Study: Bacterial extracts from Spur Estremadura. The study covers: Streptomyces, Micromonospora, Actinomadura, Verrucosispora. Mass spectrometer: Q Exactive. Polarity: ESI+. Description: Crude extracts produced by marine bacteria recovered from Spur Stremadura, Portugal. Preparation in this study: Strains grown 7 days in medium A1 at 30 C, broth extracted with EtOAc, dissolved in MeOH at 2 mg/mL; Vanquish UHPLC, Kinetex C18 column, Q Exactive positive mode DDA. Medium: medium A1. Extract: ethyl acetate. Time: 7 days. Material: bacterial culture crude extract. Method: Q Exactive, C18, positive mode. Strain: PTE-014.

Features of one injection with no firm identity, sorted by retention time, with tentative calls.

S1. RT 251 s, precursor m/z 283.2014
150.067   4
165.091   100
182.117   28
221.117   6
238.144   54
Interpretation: C15H27N2O3+; most likely C15H23NO3 as [M+NH4]+. No structure assigned. Estimated probability 0.85.
Annotated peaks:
- m/z 238.144 C13H20NO3+ (loss of C2H7N)
- m/z 182.117 C10H16NO2+
- m/z 165.091 C10H13O2+
Chance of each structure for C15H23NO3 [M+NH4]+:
- N-[2-(3,4-dimethoxyphenyl)ethyl]pentanamide, CCCCC(=O)NCCc1ccc(OC)c(OC)c1, p=0.34
- N-[2-(3,4-dimethoxyphenyl)ethyl]-3-methylbutanamide, COc1ccc(CCNC(=O)CC(C)C)cc1OC, p=0.06
- none of these, p=0.60

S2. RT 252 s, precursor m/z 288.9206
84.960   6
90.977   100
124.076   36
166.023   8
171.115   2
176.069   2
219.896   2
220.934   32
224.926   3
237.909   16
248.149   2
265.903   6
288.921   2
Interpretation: Reads as inorganic or metal-containing ion. Estimated probability 0.80.

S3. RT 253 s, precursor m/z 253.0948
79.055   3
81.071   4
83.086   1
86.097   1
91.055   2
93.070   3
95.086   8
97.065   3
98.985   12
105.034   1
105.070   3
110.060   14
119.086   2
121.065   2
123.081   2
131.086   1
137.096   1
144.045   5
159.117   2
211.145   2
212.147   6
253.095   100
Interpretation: [M+Na]+ of C13H14N2O2, probably N-[2-(1H-indol-3-yl)-2-oxoethyl]propanamide, CCC(=O)NCC(=O)c1c[nH]c2ccccc12. Another ion of the same compound would help confirm this. Estimated probability 0.71.
Annotated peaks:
- m/z 253.095 C13H14N2NaO2+ precursor
- m/z 144.045 C9H6NO+ (piece *C(=O)c1c[nH]c2ccccc12)
- m/z 137.096 C9H13O+
- m/z 131.086 C10H11+
- m/z 123.081 C8H11O+
- m/z 121.065 C8H9O+
- m/z 119.086 C9H11+
- m/z 110.060 C6H8NO+
- m/z 105.070 C8H9+
- m/z 105.034 C7H5O+
- m/z 97.065 C6H9O+
- m/z 95.086 C7H11+
- m/z 93.070 C7H9+
- m/z 91.055 C7H7+
- m/z 83.086 C6H11+
- m/z 81.071 C6H9+
- m/z 79.055 C6H7+

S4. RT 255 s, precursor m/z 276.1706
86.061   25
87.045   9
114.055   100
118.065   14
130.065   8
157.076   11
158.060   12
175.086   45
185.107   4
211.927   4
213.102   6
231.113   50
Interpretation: Best ion formula, uncertain: C15H22N3O2+. Estimated probability 0.51.
Annotated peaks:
- m/z 231.113 C13H15N2O2+ (loss of C2H7N)
- m/z 213.102 C13H13N2O+ (loss of C2H9NO)
- m/z 175.086 C10H11N2O+
- m/z 158.060 C10H8NO+
- m/z 157.076 C10H9N2+
- m/z 130.065 C9H8N+
- m/z 118.065 C8H8N+
- m/z 114.055 C5H8NO2+
- m/z 87.045 C4H7O2+
- m/z 86.061 C4H8NO+

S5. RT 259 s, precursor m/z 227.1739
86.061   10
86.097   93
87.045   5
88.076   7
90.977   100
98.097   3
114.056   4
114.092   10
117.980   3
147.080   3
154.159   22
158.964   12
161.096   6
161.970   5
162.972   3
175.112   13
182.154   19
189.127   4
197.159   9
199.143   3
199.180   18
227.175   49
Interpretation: C12H23N2O2+; most likely C12H22N2O2 as [M+H]+. No structure assigned. Class: Carboxylic acids and derivatives. Estimated probability 0.73.
Annotated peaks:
- m/z 227.175 C12H23N2O2+ precursor
- m/z 199.180 C11H23N2O+ (loss of CO)
- m/z 182.154 C11H20NO+ (loss of CH3NO)
- m/z 154.159 C10H20N+ (loss of C2H3NO2)
- m/z 114.092 C6H12NO+
- m/z 88.076 C4H10NO+
- m/z 87.045 C4H7O2+
- m/z 86.097 C5H12N+
- m/z 86.061 C4H8NO+

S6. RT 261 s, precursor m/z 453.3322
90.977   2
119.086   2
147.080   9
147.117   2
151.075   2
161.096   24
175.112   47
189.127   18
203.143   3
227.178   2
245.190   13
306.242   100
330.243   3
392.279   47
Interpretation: Formula candidates: C25H45N2O5+, score 0.51. Assuming C25H45N2O5+: main product ions: 392.279 C23H38NO4+, 306.242 C19H32NO2+, 245.190 C17H25O+, 189.127 C13H17O+, 175.112 C12H15O+, 161.096 C11H13O+, 147.080 C10H11O+.

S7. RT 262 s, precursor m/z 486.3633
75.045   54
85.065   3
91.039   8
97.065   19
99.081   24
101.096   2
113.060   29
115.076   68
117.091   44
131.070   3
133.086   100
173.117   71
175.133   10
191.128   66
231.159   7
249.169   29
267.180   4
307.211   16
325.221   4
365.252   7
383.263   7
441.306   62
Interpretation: Best ion formula, uncertain: C23H52NO9+. Estimated probability 0.65.
Annotated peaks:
- m/z 441.306 C21H45O9+ (loss of C2H7N)
- m/z 383.263 C18H39O8+
- m/z 325.221 C15H33O7+
- m/z 249.169 C12H25O5+
- m/z 231.159 C12H23O4+
- m/z 191.128 C9H19O4+
- m/z 175.133 C9H19O3+
- m/z 173.117 C9H17O3+
- m/z 133.086 C6H13O3+
- m/z 117.091 C6H13O2+
- m/z 115.076 C6H11O2+
- m/z 113.060 C6H9O2+
- m/z 99.081 C6H11O+
- m/z 97.065 C6H9O+
- m/z 91.039 C3H7O3+
- m/z 75.045 C3H7O2+

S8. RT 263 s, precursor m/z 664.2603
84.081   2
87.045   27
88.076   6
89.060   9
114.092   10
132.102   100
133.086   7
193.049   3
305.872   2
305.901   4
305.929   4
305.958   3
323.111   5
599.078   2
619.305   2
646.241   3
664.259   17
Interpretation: Small ions: 89.060 C4H9O2+, 88.076 C4H10NO+, 87.045 C4H7O2+.
